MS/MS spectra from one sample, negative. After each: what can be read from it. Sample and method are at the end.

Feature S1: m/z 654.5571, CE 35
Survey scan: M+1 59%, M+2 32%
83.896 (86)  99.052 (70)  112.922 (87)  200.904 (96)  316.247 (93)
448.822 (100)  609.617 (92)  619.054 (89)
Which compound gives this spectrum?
Reads as inorganic or metal-containing ion. Estimated probability 0.65. tR 9.4 min.

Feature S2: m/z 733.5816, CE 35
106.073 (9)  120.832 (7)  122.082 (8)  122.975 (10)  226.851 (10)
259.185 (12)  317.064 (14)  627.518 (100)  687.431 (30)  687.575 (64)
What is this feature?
Losses from the precursor: CH2O2 to 687.575. tR 9.4 min.

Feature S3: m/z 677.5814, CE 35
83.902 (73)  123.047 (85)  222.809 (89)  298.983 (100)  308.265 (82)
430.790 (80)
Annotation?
Reads as inorganic or metal-containing ion. Estimated probability 0.65. tR 9.4 min.

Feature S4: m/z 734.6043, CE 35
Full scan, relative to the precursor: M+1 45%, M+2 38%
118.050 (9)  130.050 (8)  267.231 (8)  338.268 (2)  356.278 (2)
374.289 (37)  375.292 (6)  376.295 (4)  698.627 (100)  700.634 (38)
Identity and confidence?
Tentatively the lipid Cer 42:0;O5 (C42H85NO6, [M+Cl]-). Estimated probability 0.69. tR 9.5 min.
Peaks:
  m/z 698.627 C42H84NO6- (HCl lost)
  m/z 374.289 C20H40NO5-
  m/z 267.231 C17H31O2-
  m/z 130.050 C5H8NO3-
  m/z 118.050 C4H8NO3-

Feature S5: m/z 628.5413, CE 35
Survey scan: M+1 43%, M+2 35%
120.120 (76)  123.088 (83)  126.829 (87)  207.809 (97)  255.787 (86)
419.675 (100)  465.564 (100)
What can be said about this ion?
Reads as inorganic or metal-containing ion. Estimated probability 0.65. tR 9.4 min.

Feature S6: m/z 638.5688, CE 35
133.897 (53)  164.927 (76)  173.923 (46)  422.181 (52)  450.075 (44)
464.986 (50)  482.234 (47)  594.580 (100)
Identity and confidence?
Reads as inorganic or metal-containing ion. Estimated probability 0.65. tR 9.4 min.

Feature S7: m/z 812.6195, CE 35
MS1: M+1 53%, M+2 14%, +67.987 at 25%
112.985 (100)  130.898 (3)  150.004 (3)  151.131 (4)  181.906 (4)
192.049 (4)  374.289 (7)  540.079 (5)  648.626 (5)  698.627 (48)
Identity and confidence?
Ion formula probably C44H85F3NO8-. Another ion of the same compound would help confirm this. Estimated probability 0.75. tR 9.5 min.
Peaks:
  m/z 112.985 C2F3O2-

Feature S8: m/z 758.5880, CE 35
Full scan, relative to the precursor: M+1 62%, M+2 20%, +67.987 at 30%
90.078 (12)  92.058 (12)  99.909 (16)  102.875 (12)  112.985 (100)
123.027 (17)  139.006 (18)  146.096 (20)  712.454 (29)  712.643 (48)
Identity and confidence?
Composition C44H81NNaO7-; not identified further. Another ion of the same compound would help confirm this. tR 9.4 min.

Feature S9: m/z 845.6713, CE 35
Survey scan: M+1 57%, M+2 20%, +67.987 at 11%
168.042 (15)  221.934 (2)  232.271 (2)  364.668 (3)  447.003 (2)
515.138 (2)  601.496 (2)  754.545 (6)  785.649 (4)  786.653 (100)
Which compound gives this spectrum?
Tentatively the lipid PE-Cer 43:1;O2 (C45H91N2O6P, [M+CH3COO]-). This scan alone may not settle the call. Estimated probability 0.69. tR 9.4 min.
Peaks:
  m/z 168.042 C4H11NO4P-

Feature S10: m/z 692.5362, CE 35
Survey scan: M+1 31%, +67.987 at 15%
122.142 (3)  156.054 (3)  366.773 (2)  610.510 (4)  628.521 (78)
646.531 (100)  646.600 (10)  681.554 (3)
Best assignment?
Reads as inorganic or metal-containing ion. Estimated probability 0.80. tR 9.4 min.

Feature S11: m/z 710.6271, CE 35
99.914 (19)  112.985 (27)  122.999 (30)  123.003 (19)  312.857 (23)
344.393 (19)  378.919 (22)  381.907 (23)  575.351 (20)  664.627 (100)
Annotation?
Ion formula probably C43H84NO6-. This scan alone may not settle the call. Some main peaks are unassigned, so the spectrum may be mixed. tR 9.5 min.

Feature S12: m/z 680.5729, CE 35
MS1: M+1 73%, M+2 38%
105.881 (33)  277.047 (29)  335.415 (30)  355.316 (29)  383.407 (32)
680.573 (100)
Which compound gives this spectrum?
Reads as inorganic or metal-containing ion. This scan alone may not settle the call. Estimated probability 0.78. tR 9.4 min.

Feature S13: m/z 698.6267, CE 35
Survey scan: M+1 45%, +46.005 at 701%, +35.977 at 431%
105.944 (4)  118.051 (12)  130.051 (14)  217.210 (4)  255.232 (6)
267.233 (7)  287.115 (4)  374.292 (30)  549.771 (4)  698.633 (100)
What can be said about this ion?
Likely formula C42H85NO6 ([M-H]-, ion C42H84NO6-). Estimated probability 0.73. tR 9.4 min.
Peaks:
  m/z 698.633 precursor
  m/z 374.292 C20H40NO5-
  m/z 267.233 C17H31O2-
  m/z 255.232 C16H31O2-
  m/z 130.051 C5H8NO3-
  m/z 118.051 C4H8NO3-

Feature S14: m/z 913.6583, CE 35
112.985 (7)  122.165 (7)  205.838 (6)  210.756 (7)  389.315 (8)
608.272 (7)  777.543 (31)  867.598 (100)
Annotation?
Ion formula probably C48H95N2NaO10P-. Another ion of the same compound would help confirm this. Estimated probability 0.73. tR 9.4 min.
Peaks:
  m/z 867.598 C47H89NaO10P- (CH6N2 lost)
  m/z 112.985 C2H2NaO4-

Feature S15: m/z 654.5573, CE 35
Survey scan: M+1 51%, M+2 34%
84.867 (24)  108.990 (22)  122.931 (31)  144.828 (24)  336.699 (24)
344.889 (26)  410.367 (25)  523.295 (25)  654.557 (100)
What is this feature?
Reads as inorganic or metal-containing ion. Estimated probability 0.65. tR 9.4 min.

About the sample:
Organism: Homo sapiens
Acquired on: Obitrap ID-X Tribrid
Run details: decomposition stage: Skeletonised; material: tibial bone; clinical group: deceased body donor; time: 834 days post-mortem; method: HILIC, negative ESI, metabolomics
Dataset: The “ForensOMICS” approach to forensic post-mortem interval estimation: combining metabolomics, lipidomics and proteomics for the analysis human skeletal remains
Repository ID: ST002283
